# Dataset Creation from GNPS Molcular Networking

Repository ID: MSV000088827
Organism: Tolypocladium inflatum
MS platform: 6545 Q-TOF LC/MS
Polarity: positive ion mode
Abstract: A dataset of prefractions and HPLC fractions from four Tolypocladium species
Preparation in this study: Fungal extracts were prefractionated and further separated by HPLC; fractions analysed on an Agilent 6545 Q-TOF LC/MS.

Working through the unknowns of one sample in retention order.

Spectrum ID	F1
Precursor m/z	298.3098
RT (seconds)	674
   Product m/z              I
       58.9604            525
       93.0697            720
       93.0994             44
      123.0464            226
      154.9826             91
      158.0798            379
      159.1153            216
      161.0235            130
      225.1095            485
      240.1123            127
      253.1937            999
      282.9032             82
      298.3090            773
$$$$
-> Ion formula probably C19H40NO+. Some main peaks are unassigned, so the spectrum may be mixed.

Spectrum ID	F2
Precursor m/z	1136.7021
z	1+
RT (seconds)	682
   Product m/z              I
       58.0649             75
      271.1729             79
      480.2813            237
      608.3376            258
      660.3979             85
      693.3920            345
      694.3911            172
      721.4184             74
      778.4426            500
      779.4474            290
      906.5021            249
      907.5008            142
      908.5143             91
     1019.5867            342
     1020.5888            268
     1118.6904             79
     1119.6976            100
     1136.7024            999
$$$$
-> Neutral losses: H2O to 1118.6904. Small ions: 58.0649 C3H8N+.

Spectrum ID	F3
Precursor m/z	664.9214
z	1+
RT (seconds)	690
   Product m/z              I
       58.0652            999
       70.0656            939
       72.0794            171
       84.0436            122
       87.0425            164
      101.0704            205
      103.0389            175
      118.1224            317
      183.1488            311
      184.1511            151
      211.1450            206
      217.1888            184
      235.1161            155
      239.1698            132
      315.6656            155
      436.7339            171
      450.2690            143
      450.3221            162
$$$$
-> Small ions: 118.1224 C6H16NO+, 103.0389 C4H7O3+, 101.0704 C4H9N2O+, 84.0436 C4H6NO+, 70.0656 C4H8N+, 58.0652 C3H8N+. Commonly read as 70.0656 (proline immonium), though other structures fit.
